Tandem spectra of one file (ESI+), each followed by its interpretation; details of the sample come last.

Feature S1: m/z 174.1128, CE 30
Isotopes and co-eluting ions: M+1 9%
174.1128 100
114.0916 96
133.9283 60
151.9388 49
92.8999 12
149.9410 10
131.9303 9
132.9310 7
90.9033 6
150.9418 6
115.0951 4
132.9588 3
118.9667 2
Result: C8H16NO3+; most likely C8H15NO3 as [M+H]+. No structure assigned. Retention time: 50 s.

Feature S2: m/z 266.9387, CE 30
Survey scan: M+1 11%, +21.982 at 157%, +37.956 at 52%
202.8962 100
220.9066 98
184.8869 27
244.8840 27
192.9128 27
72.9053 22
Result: Reads as inorganic or metal-containing ion. Retention time: 42 s.

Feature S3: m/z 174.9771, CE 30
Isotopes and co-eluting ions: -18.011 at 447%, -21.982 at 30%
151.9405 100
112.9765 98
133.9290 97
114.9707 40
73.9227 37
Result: Reads as inorganic or metal-containing ion. Retention time: 25 s.

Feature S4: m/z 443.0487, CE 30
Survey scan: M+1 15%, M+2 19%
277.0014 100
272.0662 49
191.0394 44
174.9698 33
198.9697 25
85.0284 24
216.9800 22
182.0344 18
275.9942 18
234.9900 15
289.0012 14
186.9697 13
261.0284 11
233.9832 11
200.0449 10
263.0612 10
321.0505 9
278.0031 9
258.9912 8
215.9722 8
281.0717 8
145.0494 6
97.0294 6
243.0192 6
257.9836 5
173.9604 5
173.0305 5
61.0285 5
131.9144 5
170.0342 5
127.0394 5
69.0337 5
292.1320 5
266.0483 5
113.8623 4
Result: Low-mass fragments fit 85.0284 C4H5O2+, 61.0285 C2H5O2+. Retention time: 48 s.

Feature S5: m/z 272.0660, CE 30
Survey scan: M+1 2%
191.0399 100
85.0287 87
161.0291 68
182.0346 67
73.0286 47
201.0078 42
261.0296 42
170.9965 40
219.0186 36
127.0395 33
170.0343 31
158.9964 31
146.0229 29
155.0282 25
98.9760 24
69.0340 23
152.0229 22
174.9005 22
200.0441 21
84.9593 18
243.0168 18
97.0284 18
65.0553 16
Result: Reads as multiply charged ion. This ion alone may not settle the call. Retention time: 46 s.

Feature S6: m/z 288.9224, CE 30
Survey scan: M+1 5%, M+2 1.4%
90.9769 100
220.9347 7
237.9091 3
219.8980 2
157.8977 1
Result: Reads as inorganic or metal-containing ion. Retention time: 43 s.

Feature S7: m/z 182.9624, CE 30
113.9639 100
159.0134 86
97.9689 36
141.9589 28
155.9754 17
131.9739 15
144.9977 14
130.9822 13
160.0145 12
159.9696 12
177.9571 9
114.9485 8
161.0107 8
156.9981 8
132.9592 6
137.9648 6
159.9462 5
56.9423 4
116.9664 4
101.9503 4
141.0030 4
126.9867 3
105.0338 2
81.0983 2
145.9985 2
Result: Reads as inorganic or metal-containing ion. The spectrum may be mixed. Retention time: 61 s.

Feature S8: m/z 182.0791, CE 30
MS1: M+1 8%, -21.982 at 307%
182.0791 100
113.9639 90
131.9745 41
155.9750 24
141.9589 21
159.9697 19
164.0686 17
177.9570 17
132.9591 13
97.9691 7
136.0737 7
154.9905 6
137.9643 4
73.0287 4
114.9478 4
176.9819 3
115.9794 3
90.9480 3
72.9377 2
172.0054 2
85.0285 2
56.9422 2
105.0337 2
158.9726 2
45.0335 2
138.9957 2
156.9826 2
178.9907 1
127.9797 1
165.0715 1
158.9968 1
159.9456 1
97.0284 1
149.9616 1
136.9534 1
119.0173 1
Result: Composition C7H13NNaO3+; not identified further. This ion alone may not settle the call. Some main peaks are unassigned, so the spectrum may be mixed. Retention time: 48 s.

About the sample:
MS platform: Thermo Orbitrap Exploris 120
Run details: treatment: thermophilic isolate inoculated, 55 C for 48 hours; group: thermophile; method: positive ion mode; material: sterilized milk culture; strain: isolate GR1; chromatography: Reversed phase; ACQUITY UPLC HSS T3 (150 x 2.1mm,1.8um)
Project: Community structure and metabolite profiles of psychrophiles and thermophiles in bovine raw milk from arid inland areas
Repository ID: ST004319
